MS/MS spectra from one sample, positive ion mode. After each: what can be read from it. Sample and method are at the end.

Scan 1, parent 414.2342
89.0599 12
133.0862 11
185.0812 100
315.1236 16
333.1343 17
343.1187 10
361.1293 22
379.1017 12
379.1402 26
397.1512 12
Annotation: Low-mass fragments fit 133.0862 C6H13O3+, 89.0599 C4H9O2+. Formula: undetermined. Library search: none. Retention time: 225 s.

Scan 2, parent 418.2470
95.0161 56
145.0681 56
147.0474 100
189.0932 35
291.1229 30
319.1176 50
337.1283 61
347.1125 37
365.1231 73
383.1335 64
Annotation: Formula: undetermined. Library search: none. Retention time: 242 s.

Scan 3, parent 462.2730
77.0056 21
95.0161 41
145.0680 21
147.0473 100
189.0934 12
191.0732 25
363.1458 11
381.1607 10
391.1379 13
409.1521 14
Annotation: Formula: undetermined. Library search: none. Retention time: 254 s.

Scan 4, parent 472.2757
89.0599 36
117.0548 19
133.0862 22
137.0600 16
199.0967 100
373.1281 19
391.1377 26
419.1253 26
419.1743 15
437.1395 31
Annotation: C20H42NO11+; most likely C20H38O11 as [M+NH4]+. No structure assigned. This scan alone may not settle the call. Estimated probability 0.91. Retention time: 259 s.
Peaks: 89.0599 C4H9O2+; 117.0548 C5H9O3+; 133.0862 C6H13O3+; 137.0600 C8H9O2+; 199.0967 C10H15O4+

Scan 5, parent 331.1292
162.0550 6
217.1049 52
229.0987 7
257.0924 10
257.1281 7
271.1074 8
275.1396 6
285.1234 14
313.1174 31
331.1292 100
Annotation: Composition C17H19N2O5+; not identified further. This scan alone may not settle the call. Retention time: 299 s.

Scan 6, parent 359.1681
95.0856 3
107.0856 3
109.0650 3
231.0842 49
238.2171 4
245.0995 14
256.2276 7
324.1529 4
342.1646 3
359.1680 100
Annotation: C15H28NaO8+; most likely C15H28O8 as [M+Na]+. No structure assigned. This ion alone may not settle the call. Estimated probability 0.81. Retention time: 362 s.
Peaks: 95.0856 C7H11+; 107.0856 C8H11+; 109.0650 C7H9O+; 231.0842 C8H16NaO6+; 245.0995 C9H18NaO6+; 359.1680 C15H28NaO8+ precursor

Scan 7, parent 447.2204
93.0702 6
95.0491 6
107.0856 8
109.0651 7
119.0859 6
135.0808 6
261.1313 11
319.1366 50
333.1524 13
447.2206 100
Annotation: Ion formula probably C19H36NaO10+. This ion alone may not settle the call. Estimated probability 0.65. Retention time: 379 s.
Peaks: 93.0702 C7H9+; 95.0491 C6H7O+; 107.0856 C8H11+; 109.0651 C7H9O+; 119.0859 C9H11+; 135.0808 C9H11O+; 261.1313 C10H22NaO6+; 319.1366 C12H24NaO8+; 333.1524 C13H26NaO8+; 447.2206 C19H36NaO10+ precursor

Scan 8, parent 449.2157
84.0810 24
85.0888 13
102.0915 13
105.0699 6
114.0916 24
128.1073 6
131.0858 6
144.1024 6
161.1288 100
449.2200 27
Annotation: Low-mass fragments fit 161.1288 C7H17N2O2+, 144.1024 C7H14NO2+, 131.0858 C10H11+, 128.1073 C7H14NO+, 114.0916 C6H12NO+, 105.0699 C8H9+, 102.0915 C5H12NO+, 84.0810 C5H10N+. Formula candidates: C20H29N6O6+ (score 0.11, explains 100%). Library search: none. Retention time: 423 s.

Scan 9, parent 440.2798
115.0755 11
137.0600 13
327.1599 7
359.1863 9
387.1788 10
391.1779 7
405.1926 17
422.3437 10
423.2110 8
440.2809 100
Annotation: Ion formula probably C27H38NO4+. This scan alone may not settle the call. Estimated probability 0.80. Retention time: 427 s.
Peaks: 115.0755 C6H11O2+; 137.0600 C8H9O2+; 327.1599 C20H23O4+; 440.2809 C27H38NO4+ precursor

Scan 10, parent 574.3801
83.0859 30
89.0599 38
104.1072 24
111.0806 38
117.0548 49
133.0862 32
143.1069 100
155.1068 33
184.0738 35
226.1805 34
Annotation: Low-mass fragments fit 155.1068 C9H15O2+, 143.1069 C8H15O2+, 133.0862 C6H13O3+, 117.0548 C5H9O3+, 111.0806 C7H11O+, 104.1072 C5H14NO+, 89.0599 C4H9O2+, 83.0859 C6H11+. Formula candidates: C26H56NO12+ (score 0.48, explains 94%). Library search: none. Retention time: 432 s.

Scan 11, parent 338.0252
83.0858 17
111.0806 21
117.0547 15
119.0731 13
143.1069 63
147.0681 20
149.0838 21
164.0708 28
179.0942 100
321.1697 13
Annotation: Low-mass fragments fit 117.0547 C5H9O3+, 111.0806 C7H11O+, 83.0858 C6H11+. Formula: undetermined. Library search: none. Retention time: 467 s.

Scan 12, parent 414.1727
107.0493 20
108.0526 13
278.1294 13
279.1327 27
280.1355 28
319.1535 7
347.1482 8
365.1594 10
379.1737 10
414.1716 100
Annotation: Low-mass fragments fit 107.0493 C7H7O+. Formula: undetermined. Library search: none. Retention time: 470 s.

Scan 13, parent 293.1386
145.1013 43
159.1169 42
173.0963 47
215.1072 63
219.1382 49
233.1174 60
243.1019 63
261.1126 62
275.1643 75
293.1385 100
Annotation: Composition C16H21O5+; not identified further. Estimated probability 1.00. Retention time: 488 s.
Peaks: 145.1013 C11H13+; 159.1169 C12H15+; 173.0963 C12H13O+; 215.1072 C14H15O2+ (loss of C2H6O3); 219.1382 C14H19O2+ (loss of C2H2O3); 233.1174 C14H17O3+ (loss of C2H4O2); 243.1019 C15H15O3+ (loss of CH6O2); 261.1126 C15H17O4+ (loss of CH4O); 293.1385 C16H21O5+ precursor

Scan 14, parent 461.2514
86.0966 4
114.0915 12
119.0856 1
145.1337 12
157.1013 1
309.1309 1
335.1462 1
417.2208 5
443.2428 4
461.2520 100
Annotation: Low-mass fragments fit 157.1013 C12H13+, 145.1337 C7H17N2O+, 119.0856 C9H11+, 114.0915 C6H12NO+, 86.0966 C5H12N+. Formula: undetermined. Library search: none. Retention time: 517 s.

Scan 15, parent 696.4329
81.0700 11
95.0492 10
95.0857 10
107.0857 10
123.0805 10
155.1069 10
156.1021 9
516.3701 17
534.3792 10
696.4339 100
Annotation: Ion formula probably C37H62NO11+. Estimated probability 0.87. Retention time: 524 s.
Peaks: 81.0700 C6H9+; 95.0492 C6H7O+; 95.0857 C7H11+; 107.0857 C8H11+; 123.0805 C8H11O+; 155.1069 C9H15O2+; 156.1021 C8H14NO2+; 516.3701 C31H50NO5+; 534.3792 C31H52NO6+; 696.4339 C37H62NO11+ precursor

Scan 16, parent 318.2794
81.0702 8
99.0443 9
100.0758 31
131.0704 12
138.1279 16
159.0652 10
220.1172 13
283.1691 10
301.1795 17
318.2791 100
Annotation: Ion formula probably C21H36NO+. Estimated probability 0.85. Retention time: 542 s.
Candidates for C21H35NO [M+H]+, with the chance of each: Funtumine, CC(=O)C1CCC2C3CCC4CC(N)CCC4(C)C3CCC12C 0.17; CC(N)C1CCC2C3CC=C4CC(O)CCC4(C)C3CCC12C 0.08; CC(O)C1CCC2C3CC=C4CC(N)CCC4(C)C3CCC12C 0.04; not listed 0.71
Peaks: 81.0702 C6H9+; 100.0758 C5H10NO+; 138.1279 C9H16N+; 318.2791 C21H36NO+ precursor

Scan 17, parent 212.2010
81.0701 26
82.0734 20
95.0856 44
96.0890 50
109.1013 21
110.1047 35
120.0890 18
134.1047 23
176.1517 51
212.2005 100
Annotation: Ion formula probably C13H26NO+. Some main peaks are unassigned, so the spectrum may be mixed. Retention time: 551 s.

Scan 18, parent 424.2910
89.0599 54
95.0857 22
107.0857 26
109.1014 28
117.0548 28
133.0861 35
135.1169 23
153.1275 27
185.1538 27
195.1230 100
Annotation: C20H42NO8+; most likely C20H38O8 as [M+NH4]+. No structure assigned. This scan alone may not settle the call. Estimated probability 0.91. Retention time: 594 s.
Peaks: 89.0599 C4H9O2+; 95.0857 C7H11+; 107.0857 C8H11+; 109.1014 C8H13+; 117.0548 C5H9O3+; 133.0861 C6H13O3+; 135.1169 C10H15+; 153.1275 C10H17O+; 185.1538 C11H21O2+; 195.1230 C8H19O5+

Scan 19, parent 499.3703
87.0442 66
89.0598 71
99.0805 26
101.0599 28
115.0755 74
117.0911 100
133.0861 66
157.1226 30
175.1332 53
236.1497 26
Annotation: Low-mass fragments fit 157.1226 C9H17O2+, 133.0861 C6H13O3+, 117.0911 C6H13O2+, 115.0755 C6H11O2+, 101.0599 C5H9O2+, 99.0805 C6H11O+, 89.0598 C4H9O2+, 87.0442 C4H7O2+. Formula: undetermined. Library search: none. Retention time: 607 s.

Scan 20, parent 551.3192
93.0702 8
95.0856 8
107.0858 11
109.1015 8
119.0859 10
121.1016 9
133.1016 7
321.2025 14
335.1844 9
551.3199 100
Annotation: Low-mass fragments fit 133.1016 C10H13+, 121.1016 C9H13+, 119.0859 C9H11+, 109.1015 C8H13+, 107.0858 C8H11+, 95.0856 C7H11+, 93.0702 C7H9+. Formula: undetermined. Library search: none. Retention time: 607 s.

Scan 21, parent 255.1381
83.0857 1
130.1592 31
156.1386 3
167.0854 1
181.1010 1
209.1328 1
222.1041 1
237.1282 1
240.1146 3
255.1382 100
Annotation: Ion formula probably C17H19O2+. May be an in-source fragment. Retention time: 610 s.

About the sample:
Source given for the study: Ocean Environmental Samples
MS platform: Q Exactive
Method: Q Exactive
Title: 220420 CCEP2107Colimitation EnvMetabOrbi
